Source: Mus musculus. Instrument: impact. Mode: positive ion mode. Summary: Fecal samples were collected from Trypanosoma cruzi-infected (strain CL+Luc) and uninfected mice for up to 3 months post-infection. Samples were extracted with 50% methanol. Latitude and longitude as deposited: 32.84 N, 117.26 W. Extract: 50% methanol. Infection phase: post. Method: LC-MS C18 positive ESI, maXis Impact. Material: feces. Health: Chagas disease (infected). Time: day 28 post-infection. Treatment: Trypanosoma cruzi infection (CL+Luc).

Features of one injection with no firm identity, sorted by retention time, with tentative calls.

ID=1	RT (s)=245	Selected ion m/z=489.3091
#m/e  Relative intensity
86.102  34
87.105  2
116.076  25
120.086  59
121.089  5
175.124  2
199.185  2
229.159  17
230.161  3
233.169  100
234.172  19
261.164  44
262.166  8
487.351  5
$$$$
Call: Likely formula C26H40N4O5 ([M+H]+, ion C26H41N4O5+). Much of the strong signal is not assigned to this ion.

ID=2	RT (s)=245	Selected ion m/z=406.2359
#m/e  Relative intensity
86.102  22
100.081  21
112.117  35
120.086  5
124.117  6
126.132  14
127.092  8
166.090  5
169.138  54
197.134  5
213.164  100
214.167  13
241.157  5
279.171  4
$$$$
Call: Best ion formula, uncertain: C21H32N3O5+. This scan alone may not settle the call. Much of the strong signal is not assigned to this ion.

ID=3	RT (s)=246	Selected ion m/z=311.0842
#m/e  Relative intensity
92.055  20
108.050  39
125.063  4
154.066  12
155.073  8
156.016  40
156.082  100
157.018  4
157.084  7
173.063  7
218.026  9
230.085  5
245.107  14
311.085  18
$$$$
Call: Likely Sulfadimethoxine, COc1cc(NS(=O)(=O)c2ccc(N)cc2)nc(OC)n1 (C12H14N4O4S, [M+H]+). Class: Benzene and substituted derivatives.
Fragment ions: 92.055: C3H10NS+; 108.050: C3H10NOS+; 156.082: C11H10N+ (CH5N3O4S lost); 173.063: C8H13O2S+ (C4H2N4O2 lost); 245.107: C12H13N4O2+ (H2O2S lost); 311.085: C12H15N4O4S+ (precursor)
Chance of each structure for C12H14N4O4S [M+H]+: Sulfadimethoxine, COc1cc(NS(=O)(=O)c2ccc(N)cc2)nc(OC)n1 79%; sulphamoprine, COc1cc(OC)nc(NS(=O)(=O)c2ccc(N)cc2)n1 9%; Sulfadoxine, COc1ncnc(NS(=O)(=O)c2ccc(N)cc2)c1OC 5%; other 7%

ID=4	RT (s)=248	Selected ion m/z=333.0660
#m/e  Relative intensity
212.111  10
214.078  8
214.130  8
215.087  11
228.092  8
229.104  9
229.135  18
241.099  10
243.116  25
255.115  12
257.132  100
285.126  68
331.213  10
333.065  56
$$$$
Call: Best ion formula, uncertain: C12H14N4NaO4S+. This scan alone may not settle the call. Much of the strong signal is not assigned to this ion.

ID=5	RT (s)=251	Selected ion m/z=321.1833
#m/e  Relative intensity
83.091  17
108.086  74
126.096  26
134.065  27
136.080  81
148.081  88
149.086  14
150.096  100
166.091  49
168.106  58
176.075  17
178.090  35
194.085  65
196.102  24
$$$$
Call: Ranked ion formulas (unconfirmed): C14H29N2O4S+, score 0.18.

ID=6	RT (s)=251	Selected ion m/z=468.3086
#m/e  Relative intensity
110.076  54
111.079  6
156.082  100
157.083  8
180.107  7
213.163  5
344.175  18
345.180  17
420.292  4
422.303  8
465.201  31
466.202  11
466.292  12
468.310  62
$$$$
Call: Best ion formula, uncertain: C24H42N3O6+. This scan alone may not settle the call.

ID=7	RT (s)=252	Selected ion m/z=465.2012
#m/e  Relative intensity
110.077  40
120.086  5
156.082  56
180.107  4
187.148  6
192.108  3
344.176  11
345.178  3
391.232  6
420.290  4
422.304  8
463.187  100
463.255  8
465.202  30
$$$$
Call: The ion is C24H30N2NaO6+. Another ion of the same compound would help confirm this.

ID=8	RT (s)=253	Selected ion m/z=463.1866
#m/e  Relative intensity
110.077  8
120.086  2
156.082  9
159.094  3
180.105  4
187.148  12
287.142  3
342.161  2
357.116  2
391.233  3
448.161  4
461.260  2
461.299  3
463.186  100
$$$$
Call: The ion is C24H28N2NaO6+. Another ion of the same compound would help confirm this.
